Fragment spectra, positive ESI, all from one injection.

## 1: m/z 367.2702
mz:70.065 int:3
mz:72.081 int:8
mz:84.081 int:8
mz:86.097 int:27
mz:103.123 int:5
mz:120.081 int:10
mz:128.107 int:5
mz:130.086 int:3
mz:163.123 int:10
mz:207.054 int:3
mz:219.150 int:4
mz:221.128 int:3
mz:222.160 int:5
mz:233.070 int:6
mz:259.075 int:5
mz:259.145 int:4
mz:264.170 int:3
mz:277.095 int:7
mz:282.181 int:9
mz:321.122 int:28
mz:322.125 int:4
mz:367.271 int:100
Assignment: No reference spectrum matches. No formula scored well. Fragments with one fitting formula: 163.123 C10H15N2+, 130.086 C6H12NO2+, 128.107 C7H14NO+, 120.081 C8H10N+, 103.123 C5H15N2+, 86.097 C5H12N+, 84.081 C5H10N+, 72.081 C4H10N+, 70.065 C4H8N+. Commonly read as 120.081 (phenylalanine immonium), 86.097 (leucine or isoleucine immonium), 84.081 (lysine or pipecolate immonium), though other structures fit. Retention 1.6 min.

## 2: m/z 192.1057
mz:56.965 int:10
mz:61.011 int:28 [C2H5S+]
mz:69.070 int:100 [C5H9+]
mz:73.065 int:17 [C4H9O+]
mz:84.960 int:12
mz:86.097 int:14 [C5H12N+]
mz:87.026 int:7 [C4H7S+]
mz:91.054 int:59 [C7H7+]
mz:97.065 int:27 [C6H9O+ (loss of C2H9NOS)]
mz:105.070 int:30 [C8H9+ (loss of H9NO2S)]
mz:115.075 int:68 [C6H11O2+ (loss of C2H7NS)]
mz:138.039 int:4
mz:142.018 int:6
mz:146.997 int:8
mz:147.044 int:7
mz:158.012 int:5
mz:161.042 int:15
mz:163.028 int:5
mz:170.047 int:14
mz:174.113 int:6
mz:175.079 int:92 [C8H15O2S+ (loss of NH3)]
mz:192.102 int:11
Assignment: C8H18NO2S+; most likely C8H17NO2S as [M+H]+. No structure assigned. Confidence 0.75. Retention 1.6 min.
Ranked candidates for C8H17NO2S [M+H]+: 6-(2-aminoethylsulfanyl)hexanoic acid, NCCSCCCCCC(=O)O 0.41 | something else 0.59

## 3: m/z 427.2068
mz:70.065 int:42 [C4H8N+]
mz:72.081 int:15 [C4H10N+]
mz:84.081 int:18 [C5H10N+]
mz:86.097 int:38 [C5H12N+]
mz:120.081 int:33 [C8H10N+]
mz:128.107 int:10 [C7H14NO+]
mz:131.118 int:10 [C6H15N2O+]
mz:144.081 int:9 [C10H10N+]
mz:145.134 int:52 [C7H17N2O+]
mz:150.092 int:13 [C9H12NO+]
mz:193.132 int:12
mz:196.097 int:16 [C10H14NO3+]
mz:198.092 int:22 [C13H12NO+]
mz:200.128 int:16 [C10H18NO3+]
mz:210.161 int:15
mz:235.142 int:13
mz:265.155 int:10 [C14H21N2O3+]
mz:343.166 int:100 [C19H23N2O4+ (loss of CH8O4)]
mz:344.169 int:12
mz:373.177 int:11 [C20H25N2O5+ (loss of 3 H2O)]
mz:391.185 int:31 [C20H27N2O6+ (loss of 2 H2O)]
mz:427.203 int:22 [C20H31N2O8+ (precursor)]
Assignment: C20H31N2O8+; most likely C20H30N2O8 as [M+H]+. No structure assigned. This scan alone may not settle the call. Confidence 0.75. Retention 1.6 min.
Ranked candidates for C20H30N2O8 [M+H]+: CC(C)C(NC(=O)C(Cc1ccccc1)NCC(=O)C(O)C(O)C(O)CO)C(=O)O (in silico) 0.10 | something else 0.90

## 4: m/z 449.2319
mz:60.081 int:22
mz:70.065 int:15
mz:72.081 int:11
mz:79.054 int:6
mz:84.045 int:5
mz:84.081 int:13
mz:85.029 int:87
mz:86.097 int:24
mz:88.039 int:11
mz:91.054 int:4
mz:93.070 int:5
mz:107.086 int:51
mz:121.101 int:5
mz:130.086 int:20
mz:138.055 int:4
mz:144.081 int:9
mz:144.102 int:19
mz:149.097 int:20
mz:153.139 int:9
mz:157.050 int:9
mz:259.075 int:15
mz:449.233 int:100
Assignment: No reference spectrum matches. Tentative formulas, best first: C20H37N2O7S+ 0.49. Fragments with one fitting formula: 153.139 C9H17N2+, 149.097 C10H13O+, 144.102 C7H14NO2+, 144.081 C10H10N+, 138.055 C7H8NO2+, 121.101 C9H13+, 107.086 C8H11+, 93.070 C7H9+, 91.054 C7H7+, 88.039 C3H6NO2+, 86.097 C5H12N+, 85.029 C4H5O2+, 84.081 C5H10N+, 84.045 C4H6NO+, 79.054 C6H7+, 72.081 C4H10N+, 70.065 C4H8N+, 60.081 C3H10N+. Commonly read as 86.097 (leucine or isoleucine immonium), 85.029 (the acylcarnitine marker), 84.081 (lysine or pipecolate immonium), though other structures fit. Retention 1.6 min.

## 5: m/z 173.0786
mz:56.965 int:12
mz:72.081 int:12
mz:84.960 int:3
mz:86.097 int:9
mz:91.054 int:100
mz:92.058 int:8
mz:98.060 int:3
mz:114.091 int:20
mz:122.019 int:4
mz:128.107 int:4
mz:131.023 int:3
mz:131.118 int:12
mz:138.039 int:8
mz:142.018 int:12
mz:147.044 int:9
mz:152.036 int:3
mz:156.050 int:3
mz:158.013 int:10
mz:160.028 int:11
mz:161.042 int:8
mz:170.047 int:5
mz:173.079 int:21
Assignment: Tentative composition C6H14NaO4+. This ion alone may not settle the call. Some main peaks are unassigned, so the spectrum may be mixed. Retention 1.6 min.

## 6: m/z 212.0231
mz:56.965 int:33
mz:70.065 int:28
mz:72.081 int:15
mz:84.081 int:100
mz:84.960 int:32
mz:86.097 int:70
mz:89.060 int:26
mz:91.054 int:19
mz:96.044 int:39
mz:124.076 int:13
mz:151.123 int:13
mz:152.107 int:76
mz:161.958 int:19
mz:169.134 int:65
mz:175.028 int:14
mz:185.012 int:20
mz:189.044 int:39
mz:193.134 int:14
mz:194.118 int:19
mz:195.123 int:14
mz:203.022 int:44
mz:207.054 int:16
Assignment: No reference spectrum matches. No formula scored well. Mass differences fit HCN to 185.012. Fragments with one fitting formula: 96.044 C5H6NO+, 89.060 C4H9O2+, 72.081 C4H10N+, 70.065 C4H8N+. Commonly read as 89.060 (polyethylene glycol unit), 70.065 (proline immonium), though other structures fit. Retention 1.6 min.

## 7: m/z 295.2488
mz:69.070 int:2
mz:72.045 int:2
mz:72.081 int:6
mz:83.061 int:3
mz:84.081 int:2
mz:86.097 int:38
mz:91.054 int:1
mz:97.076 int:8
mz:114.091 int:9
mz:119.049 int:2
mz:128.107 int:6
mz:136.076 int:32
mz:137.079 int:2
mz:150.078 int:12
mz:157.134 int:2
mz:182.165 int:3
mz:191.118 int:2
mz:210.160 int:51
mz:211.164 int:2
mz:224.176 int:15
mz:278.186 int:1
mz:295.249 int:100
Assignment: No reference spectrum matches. Tentative formulas, best first: C16H31N4O+ 0.29. Fragments with one fitting formula: 136.076 C8H10NO+, 128.107 C7H14NO+, 114.091 C6H12NO+, 97.076 C5H9N2+, 86.097 C5H12N+, 83.061 C4H7N2+, 72.081 C4H10N+. Commonly read as 136.076 (tyrosine immonium), 86.097 (leucine or isoleucine immonium), though other structures fit. Retention 1.6 min.

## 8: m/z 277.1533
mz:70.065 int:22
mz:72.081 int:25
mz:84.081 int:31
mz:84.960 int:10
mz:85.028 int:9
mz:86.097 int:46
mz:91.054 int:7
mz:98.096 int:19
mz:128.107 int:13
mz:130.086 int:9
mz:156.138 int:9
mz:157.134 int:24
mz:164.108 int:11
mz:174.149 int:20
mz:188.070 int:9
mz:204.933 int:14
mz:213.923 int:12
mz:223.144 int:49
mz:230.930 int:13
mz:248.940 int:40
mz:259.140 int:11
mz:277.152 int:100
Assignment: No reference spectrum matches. No formula scored well. Fragments with one fitting formula: 174.149 C9H20NO2+, 164.108 C10H14NO+, 157.134 C8H17N2O+, 156.138 C9H18NO+, 128.107 C7H14NO+, 98.096 C6H12N+, 91.054 C7H7+, 86.097 C5H12N+, 85.028 C4H5O2+, 84.081 C5H10N+, 72.081 C4H10N+, 70.065 C4H8N+. Commonly read as 86.097 (leucine or isoleucine immonium), 84.081 (lysine or pipecolate immonium), 70.065 (proline immonium), though other structures fit. Retention 1.6 min.

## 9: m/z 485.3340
mz:70.065 int:35 [C4H8N+]
mz:84.081 int:5 [C5H10N+]
mz:86.097 int:42 [C5H12N+]
mz:98.097 int:11 [C6H12N+]
mz:116.071 int:9 [C5H10NO2+]
mz:126.055 int:13 [C6H8NO2+]
mz:128.107 int:11 [C7H14NO+]
mz:138.055 int:15 [C7H8NO2+]
mz:145.134 int:17 [C7H17N2O+]
mz:171.113 int:4 [C8H15N2O2+]
mz:199.109 int:4
mz:204.087 int:13 [C8H14NO5+]
mz:213.124 int:41 [C10H17N2O3+]
mz:214.127 int:8
mz:230.139 int:15 [C11H20NO4+]
mz:238.192 int:38 [C13H24N3O+]
mz:248.149 int:3 [C11H22NO5+]
mz:323.281 int:42 [C18H35N4O+]
mz:339.278 int:4
mz:365.291 int:15
mz:405.224 int:4
mz:485.335 int:100 [C24H45N4O6+ (precursor)]
Assignment: Tentative composition C24H45N4O6+. Confidence 0.67. Retention 1.6 min.

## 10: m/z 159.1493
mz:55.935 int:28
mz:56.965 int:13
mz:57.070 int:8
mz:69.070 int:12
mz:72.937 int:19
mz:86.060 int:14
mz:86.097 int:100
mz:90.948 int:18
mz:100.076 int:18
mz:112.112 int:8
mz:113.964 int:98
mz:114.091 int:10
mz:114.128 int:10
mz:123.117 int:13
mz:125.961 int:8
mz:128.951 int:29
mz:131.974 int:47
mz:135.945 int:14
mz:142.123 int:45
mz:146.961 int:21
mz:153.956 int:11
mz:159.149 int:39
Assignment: Tentatively C3:0 Cadaverine, CCC(=O)NCCCCCN (C8H18N2O, [M+H]+). Some main peaks are unassigned, so the spectrum may be mixed. Retention 1.6 min.

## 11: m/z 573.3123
mz:70.065 int:31 [C4H8N+]
mz:75.044 int:2
mz:86.097 int:2
mz:116.071 int:12 [C5H10NO2+]
mz:180.103 int:5 [C10H14NO2+]
mz:198.112 int:5 [C10H16NO3+]
mz:213.124 int:100 [C10H17N2O3+]
mz:214.127 int:6
mz:216.123 int:14 [C10H18NO4+]
mz:249.159 int:4 [C14H21N2O2+]
mz:279.170 int:7 [C15H23N2O3+]
mz:297.181 int:8 [C15H25N2O4+]
mz:307.164 int:5 [C16H23N2O4+]
mz:365.147 int:5
Assignment: C26H45N4O10+; most likely C26H44N4O10 as [M+H]+. No structure assigned. Confidence 0.85. Retention 1.7 min.

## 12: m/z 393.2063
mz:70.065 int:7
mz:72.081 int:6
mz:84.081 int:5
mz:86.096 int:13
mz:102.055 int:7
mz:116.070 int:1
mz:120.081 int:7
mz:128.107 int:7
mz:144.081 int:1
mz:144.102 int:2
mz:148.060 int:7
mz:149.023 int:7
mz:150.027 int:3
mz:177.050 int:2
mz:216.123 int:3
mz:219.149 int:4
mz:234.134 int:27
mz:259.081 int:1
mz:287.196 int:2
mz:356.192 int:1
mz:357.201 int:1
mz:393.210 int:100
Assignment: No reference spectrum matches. No formula scored well. Fragments with one fitting formula: 144.102 C7H14NO2+, 128.107 C7H14NO+, 120.081 C8H10N+, 102.055 C4H8NO2+, 86.096 C5H12N+, 84.081 C5H10N+, 72.081 C4H10N+, 70.065 C4H8N+. Commonly read as 120.081 (phenylalanine immonium), 86.096 (leucine or isoleucine immonium), 84.081 (lysine or pipecolate immonium), though other structures fit. Retention 1.7 min.

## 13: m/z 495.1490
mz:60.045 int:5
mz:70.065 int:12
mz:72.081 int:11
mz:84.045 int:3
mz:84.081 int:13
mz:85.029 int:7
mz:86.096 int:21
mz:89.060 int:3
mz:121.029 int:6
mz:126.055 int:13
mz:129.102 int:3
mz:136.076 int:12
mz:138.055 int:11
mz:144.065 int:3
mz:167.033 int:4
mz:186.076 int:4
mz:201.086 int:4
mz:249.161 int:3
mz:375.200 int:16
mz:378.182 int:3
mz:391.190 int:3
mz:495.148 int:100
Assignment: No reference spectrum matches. No formula scored well. Fragments with one fitting formula: 144.065 C6H10NO3+, 138.055 C7H8NO2+, 136.076 C8H10NO+, 129.102 C6H13N2O+, 126.055 C6H8NO2+, 89.060 C4H9O2+, 86.096 C5H12N+, 85.029 C4H5O2+, 84.081 C5H10N+, 84.045 C4H6NO+, 72.081 C4H10N+, 70.065 C4H8N+, 60.045 C2H6NO+. Commonly read as 136.076 (tyrosine immonium), 89.060 (polyethylene glycol unit), 86.096 (leucine or isoleucine immonium), though other structures fit. Retention 1.7 min.

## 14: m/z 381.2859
mz:60.045 int:2 [C2H6NO+]
mz:70.065 int:9 [C4H8N+]
mz:72.081 int:11 [C4H10N+]
mz:84.081 int:13 [C5H10N+]
mz:86.097 int:34 [C5H12N+]
mz:98.097 int:2 [C6H12N+]
mz:114.092 int:2 [C6H12NO+]
mz:126.055 int:2 [C6H8NO2+]
mz:128.107 int:7 [C7H14NO+]
mz:129.102 int:2 [C6H13N2O+]
mz:130.086 int:3 [C6H12NO2+]
mz:144.080 int:2 [C10H10N+]
mz:145.134 int:6 [C7H17N2O+]
mz:166.087 int:2
mz:171.138 int:3 [C10H19O2+]
mz:173.128 int:2 [C8H17N2O2+]
mz:181.134 int:2 [C10H17N2O+]
mz:232.927 int:2
mz:236.176 int:11 [C13H22N3O+]
mz:296.198 int:11 [C15H26N3O3+ (loss of C5H11N)]
mz:310.214 int:3 [C16H28N3O3+ (loss of C4H9N)]
mz:381.288 int:100 [C20H37N4O3+ (precursor)]
Assignment: Tentative composition C20H37N4O3+. Confidence 0.64. Retention 1.7 min.

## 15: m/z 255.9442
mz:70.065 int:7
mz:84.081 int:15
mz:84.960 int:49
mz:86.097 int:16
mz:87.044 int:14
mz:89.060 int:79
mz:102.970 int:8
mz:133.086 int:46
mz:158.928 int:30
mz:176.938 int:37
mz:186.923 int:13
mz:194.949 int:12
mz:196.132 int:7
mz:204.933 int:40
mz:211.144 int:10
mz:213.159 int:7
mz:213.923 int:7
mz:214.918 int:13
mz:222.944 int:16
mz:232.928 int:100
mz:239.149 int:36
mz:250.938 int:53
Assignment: Reads as inorganic or metal-containing ion. Confidence 0.80. Retention 1.7 min.

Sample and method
Source: Homo sapiens
Mass spectrometer: Q Exactive
Study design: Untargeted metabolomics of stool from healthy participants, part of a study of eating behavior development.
Extract: ethanol-water (9:1)
Clinical group: healthy
Material: stool
Method: C18 RP-UHPLC, Q Exactive, positive mode
Study: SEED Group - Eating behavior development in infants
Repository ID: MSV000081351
